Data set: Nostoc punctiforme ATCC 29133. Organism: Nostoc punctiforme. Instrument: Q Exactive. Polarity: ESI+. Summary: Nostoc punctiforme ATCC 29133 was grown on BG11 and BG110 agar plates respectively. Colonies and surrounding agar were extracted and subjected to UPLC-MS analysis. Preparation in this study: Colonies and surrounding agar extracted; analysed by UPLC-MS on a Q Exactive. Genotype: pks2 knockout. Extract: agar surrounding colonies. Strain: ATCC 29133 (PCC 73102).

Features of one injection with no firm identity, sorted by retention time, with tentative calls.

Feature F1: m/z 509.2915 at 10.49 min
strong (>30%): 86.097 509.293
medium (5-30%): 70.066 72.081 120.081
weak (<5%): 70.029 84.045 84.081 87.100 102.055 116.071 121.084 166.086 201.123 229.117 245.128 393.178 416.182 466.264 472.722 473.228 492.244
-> Low-mass fragments fit 120.081 C8H10N+, 86.097 C5H12N+, 84.081 C5H10N+, 72.081 C4H10N+, 70.066 C4H8N+. Possible markers: 120.081 (phenylalanine immonium), 86.097 (leucine or isoleucine immonium), 70.066 (proline immonium).

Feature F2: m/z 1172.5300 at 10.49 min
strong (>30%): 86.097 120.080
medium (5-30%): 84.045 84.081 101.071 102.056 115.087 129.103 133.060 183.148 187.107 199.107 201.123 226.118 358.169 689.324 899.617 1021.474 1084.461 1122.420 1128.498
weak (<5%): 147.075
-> Low-mass fragments fit 120.080 C8H10N+, 115.087 C5H11N2O+, 86.097 C5H12N+, 84.081 C5H10N+, 84.045 C4H6NO+. Possible markers: 120.080 (phenylalanine immonium), 86.097 (leucine or isoleucine immonium), 84.081 (lysine or pipecolate immonium).

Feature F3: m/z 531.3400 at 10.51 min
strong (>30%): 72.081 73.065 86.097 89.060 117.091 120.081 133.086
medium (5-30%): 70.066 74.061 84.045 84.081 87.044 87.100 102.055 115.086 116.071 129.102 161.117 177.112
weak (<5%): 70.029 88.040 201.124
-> Low-mass fragments fit 117.091 C6H13O2+, 89.060 C4H9O2+, 86.097 C5H12N+, 73.065 C4H9O+, 72.081 C4H10N+. Possible markers: 89.060 (polyethylene glycol unit), 86.097 (leucine or isoleucine immonium).

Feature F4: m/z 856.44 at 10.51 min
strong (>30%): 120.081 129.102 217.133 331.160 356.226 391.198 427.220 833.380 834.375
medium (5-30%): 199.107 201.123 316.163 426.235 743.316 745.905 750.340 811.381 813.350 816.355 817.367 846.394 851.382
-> Low-mass fragments fit 129.102 C6H13N2O+, 120.081 C8H10N+. Possible markers: 120.081 (phenylalanine immonium).

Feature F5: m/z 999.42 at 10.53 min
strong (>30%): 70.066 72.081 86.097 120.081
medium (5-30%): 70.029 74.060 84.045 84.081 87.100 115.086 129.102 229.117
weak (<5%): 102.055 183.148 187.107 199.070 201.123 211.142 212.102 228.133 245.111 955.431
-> Low-mass fragments fit 120.081 C8H10N+, 86.097 C5H12N+, 84.081 C5H10N+, 72.081 C4H10N+, 70.066 C4H8N+. Possible markers: 120.081 (phenylalanine immonium), 86.097 (leucine or isoleucine immonium), 70.066 (proline immonium).

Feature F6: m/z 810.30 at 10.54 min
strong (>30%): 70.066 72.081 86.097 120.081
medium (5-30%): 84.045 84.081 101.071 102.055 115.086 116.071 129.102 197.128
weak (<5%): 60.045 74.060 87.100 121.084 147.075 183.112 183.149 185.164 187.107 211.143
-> Low-mass fragments fit 120.081 C8H10N+, 86.097 C5H12N+, 84.081 C5H10N+, 72.081 C4H10N+, 70.066 C4H8N+. Possible markers: 120.081 (phenylalanine immonium), 86.097 (leucine or isoleucine immonium), 70.066 (proline immonium).

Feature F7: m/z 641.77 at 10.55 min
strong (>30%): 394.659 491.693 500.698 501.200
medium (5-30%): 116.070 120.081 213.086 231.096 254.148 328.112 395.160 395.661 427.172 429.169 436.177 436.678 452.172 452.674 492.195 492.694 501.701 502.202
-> Low-mass fragments fit 120.081 C8H10N+, 116.070 C5H10NO2+. Possible markers: 120.081 (phenylalanine immonium).

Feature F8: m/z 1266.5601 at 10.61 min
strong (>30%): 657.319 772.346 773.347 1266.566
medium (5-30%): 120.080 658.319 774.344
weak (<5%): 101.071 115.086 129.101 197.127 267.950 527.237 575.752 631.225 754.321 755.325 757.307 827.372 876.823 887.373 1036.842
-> Low-mass fragments fit 120.080 C8H10N+, 115.086 C5H11N2O+, 101.071 C4H9N2O+. Possible markers: 120.080 (phenylalanine immonium).

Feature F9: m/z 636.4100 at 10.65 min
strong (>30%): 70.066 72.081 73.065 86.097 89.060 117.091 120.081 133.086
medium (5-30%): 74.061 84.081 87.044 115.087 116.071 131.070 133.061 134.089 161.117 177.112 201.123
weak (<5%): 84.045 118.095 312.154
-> Low-mass fragments fit 117.091 C6H13O2+, 89.060 C4H9O2+, 86.097 C5H12N+, 73.065 C4H9O+, 72.081 C4H10N+. Possible markers: 89.060 (polyethylene glycol unit), 86.097 (leucine or isoleucine immonium).

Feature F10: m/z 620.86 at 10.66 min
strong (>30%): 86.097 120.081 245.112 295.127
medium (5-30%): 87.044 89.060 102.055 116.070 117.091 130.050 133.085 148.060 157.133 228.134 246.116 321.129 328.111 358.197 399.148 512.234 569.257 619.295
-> Low-mass fragments fit 130.050 C5H8NO3+, 120.081 C8H10N+, 117.091 C6H13O2+, 89.060 C4H9O2+, 86.097 C5H12N+. Possible markers: 120.081 (phenylalanine immonium), 89.060 (polyethylene glycol unit), 86.097 (leucine or isoleucine immonium).

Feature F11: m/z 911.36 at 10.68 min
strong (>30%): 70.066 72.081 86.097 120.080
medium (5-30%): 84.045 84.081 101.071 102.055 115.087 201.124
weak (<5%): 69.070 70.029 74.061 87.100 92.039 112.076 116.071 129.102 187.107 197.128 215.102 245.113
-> Low-mass fragments fit 120.080 C8H10N+, 86.097 C5H12N+, 84.081 C5H10N+, 72.081 C4H10N+, 70.066 C4H8N+. Possible markers: 120.080 (phenylalanine immonium), 86.097 (leucine or isoleucine immonium), 70.066 (proline immonium).

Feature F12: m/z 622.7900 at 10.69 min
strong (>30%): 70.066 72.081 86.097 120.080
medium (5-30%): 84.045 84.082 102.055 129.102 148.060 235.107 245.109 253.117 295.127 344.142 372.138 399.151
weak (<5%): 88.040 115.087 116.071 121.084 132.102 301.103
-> Low-mass fragments fit 120.080 C8H10N+, 102.055 C4H8NO2+, 86.097 C5H12N+, 72.081 C4H10N+, 70.066 C4H8N+. Possible markers: 120.080 (phenylalanine immonium), 86.097 (leucine or isoleucine immonium), 70.066 (proline immonium).

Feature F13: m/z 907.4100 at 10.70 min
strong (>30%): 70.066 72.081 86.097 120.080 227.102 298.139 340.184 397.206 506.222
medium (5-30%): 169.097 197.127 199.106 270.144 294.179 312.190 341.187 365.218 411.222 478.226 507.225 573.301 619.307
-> Low-mass fragments fit 120.080 C8H10N+, 86.097 C5H12N+, 72.081 C4H10N+, 70.066 C4H8N+. Possible markers: 120.080 (phenylalanine immonium), 86.097 (leucine or isoleucine immonium), 70.066 (proline immonium).

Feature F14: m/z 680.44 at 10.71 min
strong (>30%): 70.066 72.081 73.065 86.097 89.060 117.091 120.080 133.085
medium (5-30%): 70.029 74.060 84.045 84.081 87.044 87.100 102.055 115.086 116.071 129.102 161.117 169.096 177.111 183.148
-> Low-mass fragments fit 120.080 C8H10N+, 117.091 C6H13O2+, 89.060 C4H9O2+, 86.097 C5H12N+, 73.065 C4H9O+. Possible markers: 120.080 (phenylalanine immonium), 89.060 (polyethylene glycol unit), 86.097 (leucine or isoleucine immonium).

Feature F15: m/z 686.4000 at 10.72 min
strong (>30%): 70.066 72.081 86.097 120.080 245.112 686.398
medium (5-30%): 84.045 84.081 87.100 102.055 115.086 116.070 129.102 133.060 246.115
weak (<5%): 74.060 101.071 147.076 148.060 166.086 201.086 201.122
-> Low-mass fragments fit 120.080 C8H10N+, 102.055 C4H8NO2+, 86.097 C5H12N+, 72.081 C4H10N+, 70.066 C4H8N+. Possible markers: 120.080 (phenylalanine immonium), 86.097 (leucine or isoleucine immonium), 70.066 (proline immonium).

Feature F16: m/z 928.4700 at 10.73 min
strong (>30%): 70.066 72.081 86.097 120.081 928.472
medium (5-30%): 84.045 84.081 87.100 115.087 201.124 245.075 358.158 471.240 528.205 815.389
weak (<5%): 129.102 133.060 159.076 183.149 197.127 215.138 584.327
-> Low-mass fragments fit 120.081 C8H10N+, 86.097 C5H12N+, 84.081 C5H10N+, 72.081 C4H10N+, 70.066 C4H8N+. Possible markers: 120.081 (phenylalanine immonium), 86.097 (leucine or isoleucine immonium), 70.066 (proline immonium).

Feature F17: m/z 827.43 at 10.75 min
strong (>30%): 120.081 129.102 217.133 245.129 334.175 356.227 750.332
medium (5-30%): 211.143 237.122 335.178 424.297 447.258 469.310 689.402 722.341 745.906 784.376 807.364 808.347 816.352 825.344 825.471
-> Low-mass fragments fit 129.102 C6H13N2O+, 120.081 C8H10N+. Possible markers: 120.081 (phenylalanine immonium).

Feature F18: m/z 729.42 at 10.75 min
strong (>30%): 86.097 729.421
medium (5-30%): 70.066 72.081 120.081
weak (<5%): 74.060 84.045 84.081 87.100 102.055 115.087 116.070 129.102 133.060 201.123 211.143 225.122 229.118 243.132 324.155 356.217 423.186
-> Low-mass fragments fit 120.081 C8H10N+, 86.097 C5H12N+, 84.081 C5H10N+, 72.081 C4H10N+, 70.066 C4H8N+. Possible markers: 120.081 (phenylalanine immonium), 86.097 (leucine or isoleucine immonium), 70.066 (proline immonium).

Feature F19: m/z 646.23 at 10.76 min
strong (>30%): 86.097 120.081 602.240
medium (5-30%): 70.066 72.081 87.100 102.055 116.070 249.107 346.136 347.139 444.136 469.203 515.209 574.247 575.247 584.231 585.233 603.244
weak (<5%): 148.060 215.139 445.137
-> Low-mass fragments fit 120.081 C8H10N+, 102.055 C4H8NO2+, 86.097 C5H12N+, 72.081 C4H10N+, 70.066 C4H8N+. Possible markers: 120.081 (phenylalanine immonium), 86.097 (leucine or isoleucine immonium), 70.066 (proline immonium).

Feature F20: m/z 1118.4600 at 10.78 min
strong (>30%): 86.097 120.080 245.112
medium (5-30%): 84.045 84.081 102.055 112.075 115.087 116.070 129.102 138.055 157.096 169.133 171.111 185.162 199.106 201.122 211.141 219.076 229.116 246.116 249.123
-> Low-mass fragments fit 120.080 C8H10N+, 116.070 C5H10NO2+, 115.087 C5H11N2O+, 86.097 C5H12N+, 84.081 C5H10N+. Possible markers: 120.080 (phenylalanine immonium), 86.097 (leucine or isoleucine immonium).

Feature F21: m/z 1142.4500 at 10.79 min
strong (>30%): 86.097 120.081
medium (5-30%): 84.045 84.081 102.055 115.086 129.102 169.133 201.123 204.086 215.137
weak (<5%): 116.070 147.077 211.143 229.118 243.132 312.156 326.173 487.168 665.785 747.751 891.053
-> Low-mass fragments fit 120.081 C8H10N+, 115.086 C5H11N2O+, 86.097 C5H12N+, 84.081 C5H10N+, 84.045 C4H6NO+. Possible markers: 120.081 (phenylalanine immonium), 86.097 (leucine or isoleucine immonium), 84.081 (lysine or pipecolate immonium).

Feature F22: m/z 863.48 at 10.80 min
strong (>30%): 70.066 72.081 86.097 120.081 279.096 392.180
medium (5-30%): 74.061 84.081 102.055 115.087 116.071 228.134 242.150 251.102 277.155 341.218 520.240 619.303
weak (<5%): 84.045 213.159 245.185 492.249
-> Low-mass fragments fit 120.081 C8H10N+, 86.097 C5H12N+, 84.081 C5H10N+, 72.081 C4H10N+, 70.066 C4H8N+. Possible markers: 120.081 (phenylalanine immonium), 86.097 (leucine or isoleucine immonium), 70.066 (proline immonium).
